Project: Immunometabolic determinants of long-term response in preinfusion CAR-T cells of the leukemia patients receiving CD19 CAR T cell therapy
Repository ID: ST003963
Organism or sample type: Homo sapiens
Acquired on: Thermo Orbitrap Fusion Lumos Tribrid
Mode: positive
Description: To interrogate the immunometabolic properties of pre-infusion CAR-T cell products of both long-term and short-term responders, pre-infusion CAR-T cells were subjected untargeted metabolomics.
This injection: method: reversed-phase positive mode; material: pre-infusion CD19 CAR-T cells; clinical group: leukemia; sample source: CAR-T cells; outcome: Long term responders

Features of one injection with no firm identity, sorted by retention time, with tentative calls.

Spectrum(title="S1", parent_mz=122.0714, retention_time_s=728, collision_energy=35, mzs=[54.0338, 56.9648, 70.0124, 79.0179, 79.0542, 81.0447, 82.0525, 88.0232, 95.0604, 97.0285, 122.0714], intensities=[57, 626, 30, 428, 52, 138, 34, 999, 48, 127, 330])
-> Ion formula probably C6H8N3+. This scan alone may not settle the call. Much of the strong signal is not assigned to this ion.

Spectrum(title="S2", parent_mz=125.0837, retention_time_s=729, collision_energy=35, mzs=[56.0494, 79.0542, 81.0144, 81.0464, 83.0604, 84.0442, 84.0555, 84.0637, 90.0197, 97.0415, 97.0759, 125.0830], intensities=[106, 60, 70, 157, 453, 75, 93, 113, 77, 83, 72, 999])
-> Fragments with one fitting formula: 84.0555 C3H6N3+, 83.0604 C4H7N2+, 56.0494 C3H6N+. The spectrum may be mixed.

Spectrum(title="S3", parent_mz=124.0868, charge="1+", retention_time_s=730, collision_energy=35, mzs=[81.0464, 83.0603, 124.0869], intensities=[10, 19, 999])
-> Composition C6H10N3+; not identified further. This scan alone may not settle the call. Confidence 0.98.

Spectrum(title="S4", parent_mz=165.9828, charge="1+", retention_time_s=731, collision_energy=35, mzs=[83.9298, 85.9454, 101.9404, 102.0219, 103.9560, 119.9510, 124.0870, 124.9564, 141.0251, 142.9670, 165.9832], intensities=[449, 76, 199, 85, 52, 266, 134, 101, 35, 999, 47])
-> Likely inorganic or metal-containing ion. Confidence 0.80.

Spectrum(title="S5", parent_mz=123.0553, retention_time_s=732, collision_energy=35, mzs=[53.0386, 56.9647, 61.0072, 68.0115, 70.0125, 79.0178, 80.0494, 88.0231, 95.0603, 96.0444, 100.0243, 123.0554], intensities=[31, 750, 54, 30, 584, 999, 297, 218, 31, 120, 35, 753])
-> Losses from the precursor: HCN to 96.0444, HNCO to 80.0494. Fragment formulas: 80.0494 C5H6N+, 79.0178 C5H3O+. [M+H]+ of C6H6N2O, probably Nicotinamide, NC(=O)c1cccnc1.

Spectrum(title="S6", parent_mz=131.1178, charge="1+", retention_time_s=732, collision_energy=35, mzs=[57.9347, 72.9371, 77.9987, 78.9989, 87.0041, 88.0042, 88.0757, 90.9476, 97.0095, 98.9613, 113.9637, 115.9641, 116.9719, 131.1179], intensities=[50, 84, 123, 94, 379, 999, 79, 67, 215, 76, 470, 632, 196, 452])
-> Ion formula probably C6H15N2O+. Possibly formed in the source. Much of the strong signal is not assigned to this ion.

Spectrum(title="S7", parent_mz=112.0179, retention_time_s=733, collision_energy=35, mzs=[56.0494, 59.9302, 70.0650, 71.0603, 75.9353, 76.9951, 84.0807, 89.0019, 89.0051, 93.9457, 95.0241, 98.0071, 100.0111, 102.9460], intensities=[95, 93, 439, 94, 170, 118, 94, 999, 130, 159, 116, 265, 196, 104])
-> No confident match or formula. The spectrum may be mixed.

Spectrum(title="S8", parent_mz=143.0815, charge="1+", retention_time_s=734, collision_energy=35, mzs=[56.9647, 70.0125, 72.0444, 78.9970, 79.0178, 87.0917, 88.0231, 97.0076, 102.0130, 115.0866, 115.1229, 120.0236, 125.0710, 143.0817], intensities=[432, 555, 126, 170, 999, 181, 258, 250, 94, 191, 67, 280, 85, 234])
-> Losses from the precursor: CO to 115.0866. Main product ions: 125.0710 C6H9N2O+, 115.0866 C5H11N2O+, 87.0917 C4H11N2+, 79.0178 C5H3O+, 72.0444 C3H6NO+. Composition C6H11N2O2+; not identified further. Much of the strong signal is not assigned to this ion.
